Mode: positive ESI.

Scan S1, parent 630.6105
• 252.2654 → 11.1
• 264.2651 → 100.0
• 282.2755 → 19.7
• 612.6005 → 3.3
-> Likely inorganic or metal-containing ion. A better scan would help confirm this. Estimated probability 0.78. Observed at 63.8 min.

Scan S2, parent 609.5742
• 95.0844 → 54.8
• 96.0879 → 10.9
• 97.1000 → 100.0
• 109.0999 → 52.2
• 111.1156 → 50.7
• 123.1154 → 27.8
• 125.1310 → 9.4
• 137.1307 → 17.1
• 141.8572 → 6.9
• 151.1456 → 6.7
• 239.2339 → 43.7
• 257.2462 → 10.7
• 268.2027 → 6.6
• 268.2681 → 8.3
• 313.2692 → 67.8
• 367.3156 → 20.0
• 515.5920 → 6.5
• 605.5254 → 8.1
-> Tentative composition C39H75O4+. What was isolated is the M+2 isotope of that ion. Observed at 65.3 min.

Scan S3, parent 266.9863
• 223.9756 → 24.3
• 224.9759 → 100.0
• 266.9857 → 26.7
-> Likely inorganic or metal-containing ion. Estimated probability 0.80. Observed at 67.9 min.

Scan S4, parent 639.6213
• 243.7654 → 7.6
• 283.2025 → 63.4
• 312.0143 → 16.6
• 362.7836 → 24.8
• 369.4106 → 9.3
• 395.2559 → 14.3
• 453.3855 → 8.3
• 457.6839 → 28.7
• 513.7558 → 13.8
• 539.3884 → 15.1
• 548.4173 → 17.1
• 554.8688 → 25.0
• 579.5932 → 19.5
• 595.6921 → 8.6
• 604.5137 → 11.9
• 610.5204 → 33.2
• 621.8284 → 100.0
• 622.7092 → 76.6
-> Likely inorganic or metal-containing ion. Estimated probability 0.65. Observed at 68.2 min.

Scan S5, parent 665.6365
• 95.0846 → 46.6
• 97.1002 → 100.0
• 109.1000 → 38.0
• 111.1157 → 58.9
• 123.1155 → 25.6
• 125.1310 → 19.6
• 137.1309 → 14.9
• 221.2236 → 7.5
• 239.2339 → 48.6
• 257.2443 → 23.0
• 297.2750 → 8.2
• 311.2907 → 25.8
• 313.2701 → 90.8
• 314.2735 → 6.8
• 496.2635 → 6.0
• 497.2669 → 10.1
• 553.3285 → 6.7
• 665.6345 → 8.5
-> Likely inorganic or metal-containing ion. A better scan would help confirm this. Estimated probability 0.69. Observed at 68.0 min.

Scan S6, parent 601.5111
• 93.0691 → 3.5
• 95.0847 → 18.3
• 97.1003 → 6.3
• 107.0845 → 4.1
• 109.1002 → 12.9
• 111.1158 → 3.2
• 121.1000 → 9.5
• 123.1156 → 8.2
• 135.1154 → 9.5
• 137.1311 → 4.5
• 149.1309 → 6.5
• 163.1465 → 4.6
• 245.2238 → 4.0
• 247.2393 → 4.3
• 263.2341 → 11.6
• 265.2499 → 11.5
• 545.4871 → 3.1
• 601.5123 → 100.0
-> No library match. Formula: undetermined. By mass alone: 97.1003 C7H13+, 95.0847 C7H11+, 93.0691 C7H9+. Observed at 70.6 min.

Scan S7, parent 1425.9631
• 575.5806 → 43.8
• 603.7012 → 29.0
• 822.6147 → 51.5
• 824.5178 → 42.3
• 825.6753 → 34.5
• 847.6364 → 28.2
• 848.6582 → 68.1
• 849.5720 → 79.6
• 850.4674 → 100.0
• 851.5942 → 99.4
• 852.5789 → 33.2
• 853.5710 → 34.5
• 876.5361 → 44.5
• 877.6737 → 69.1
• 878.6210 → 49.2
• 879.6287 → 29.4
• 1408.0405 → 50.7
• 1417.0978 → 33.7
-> Tentative composition C77H142NaO17P2+. What was isolated is the M+2 isotope of that ion. Observed at 65.0 min.

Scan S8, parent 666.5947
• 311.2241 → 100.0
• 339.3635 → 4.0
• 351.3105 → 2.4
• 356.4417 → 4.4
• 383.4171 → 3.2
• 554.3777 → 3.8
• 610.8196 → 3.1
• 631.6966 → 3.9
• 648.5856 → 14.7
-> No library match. Formula candidates: C41H81NO3P+ (score 0.18, explains 50%); C43H76N3O2+ (score 0.08, explains 50%). Precursor loses H2O to 648.5856. Observed at 63.8 min.

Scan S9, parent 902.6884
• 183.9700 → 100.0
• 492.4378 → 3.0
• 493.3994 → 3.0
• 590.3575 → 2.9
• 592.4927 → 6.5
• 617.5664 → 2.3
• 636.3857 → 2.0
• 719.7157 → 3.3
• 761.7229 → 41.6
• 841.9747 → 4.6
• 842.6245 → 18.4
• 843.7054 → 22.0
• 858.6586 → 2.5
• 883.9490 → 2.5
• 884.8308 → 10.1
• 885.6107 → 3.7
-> Tentative composition C50H97NO10P+. A better scan would help confirm this. Some main peaks are unassigned, so the spectrum may be mixed. Observed at 64.1 min.

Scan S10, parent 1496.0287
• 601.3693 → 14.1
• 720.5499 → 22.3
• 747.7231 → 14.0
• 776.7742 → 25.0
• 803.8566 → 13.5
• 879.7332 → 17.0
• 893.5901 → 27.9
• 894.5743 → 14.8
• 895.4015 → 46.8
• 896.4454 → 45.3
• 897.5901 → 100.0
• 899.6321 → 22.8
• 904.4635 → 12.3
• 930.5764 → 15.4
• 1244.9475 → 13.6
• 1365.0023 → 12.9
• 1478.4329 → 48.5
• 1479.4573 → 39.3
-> Tentative composition C81H150NaO18P2+. Another ion of the same compound would help confirm this. Some main peaks are unassigned, so the spectrum may be mixed. Observed at 66.2 min.

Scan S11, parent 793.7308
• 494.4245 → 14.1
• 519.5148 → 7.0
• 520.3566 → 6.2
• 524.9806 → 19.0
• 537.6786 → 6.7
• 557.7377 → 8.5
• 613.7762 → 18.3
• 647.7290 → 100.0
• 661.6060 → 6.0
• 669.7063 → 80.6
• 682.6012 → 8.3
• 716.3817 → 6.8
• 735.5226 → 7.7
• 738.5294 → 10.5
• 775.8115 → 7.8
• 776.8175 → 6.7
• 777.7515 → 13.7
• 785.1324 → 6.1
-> Tentative composition C50H97O6+. A better scan would help confirm this. Observed at 70.2 min.

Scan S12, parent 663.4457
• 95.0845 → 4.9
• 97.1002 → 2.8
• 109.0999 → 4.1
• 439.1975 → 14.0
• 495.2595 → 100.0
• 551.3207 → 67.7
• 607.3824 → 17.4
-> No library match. Formula candidates: C38H63O9+ (score 0.50, explains 73%). Precursor loses C4H8 to 607.3824. Observed at 68.0 min.

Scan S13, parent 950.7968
• 311.2325 → 4.2
• 312.2343 → 3.6
• 339.2958 → 2.8
• 340.3361 → 3.0
• 601.5752 → 3.2
• 602.6003 → 5.5
• 603.6179 → 41.2
• 604.6031 → 100.0 = C40H78NO2+
• 605.5845 → 76.2 = C40H77O3+
• 606.1914 → 2.4
• 629.6533 → 2.2
• 649.5845 → 7.6
• 650.5791 → 23.9
• 651.5561 → 25.0
• 915.8422 → 4.6
• 932.9097 → 15.3
• 933.8621 → 63.9
• 950.8102 → 3.1
-> Tentative composition C57H109NO7P+. A better scan would help confirm this. Estimated probability 0.72. Observed at 70.1 min.

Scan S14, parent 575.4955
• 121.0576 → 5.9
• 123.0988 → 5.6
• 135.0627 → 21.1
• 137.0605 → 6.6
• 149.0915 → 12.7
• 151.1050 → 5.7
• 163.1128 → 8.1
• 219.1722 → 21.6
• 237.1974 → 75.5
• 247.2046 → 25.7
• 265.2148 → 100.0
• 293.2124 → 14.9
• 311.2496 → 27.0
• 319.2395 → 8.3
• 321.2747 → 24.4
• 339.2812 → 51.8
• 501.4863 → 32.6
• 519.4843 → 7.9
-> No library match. Formula: undetermined. By mass alone: 149.0915 C5H13N2O3+, 137.0605 C8H9O2+. Observed at 69.6 min.

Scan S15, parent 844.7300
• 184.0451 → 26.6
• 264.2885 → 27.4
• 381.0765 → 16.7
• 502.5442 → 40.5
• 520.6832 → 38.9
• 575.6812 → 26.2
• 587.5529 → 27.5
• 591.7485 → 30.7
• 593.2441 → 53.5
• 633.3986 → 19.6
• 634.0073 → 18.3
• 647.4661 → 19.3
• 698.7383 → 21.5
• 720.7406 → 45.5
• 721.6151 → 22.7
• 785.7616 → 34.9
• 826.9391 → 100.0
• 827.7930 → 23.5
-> Tentative composition C53H96NO6+. What was isolated is the M+2 isotope of that ion. Observed at 68.8 min.

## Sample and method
Source: Homo sapiens
Instrument: LTQ Orbitrap Velos
Material: cultured lung cells, lipid extract
Method: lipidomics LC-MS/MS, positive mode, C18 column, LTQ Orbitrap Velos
Treatment: mock infection
Extract: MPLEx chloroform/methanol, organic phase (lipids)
Strain: Calu-3
Time: 48 h
Data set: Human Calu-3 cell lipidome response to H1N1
Tags: omics, lipidomics, H7N9
Repository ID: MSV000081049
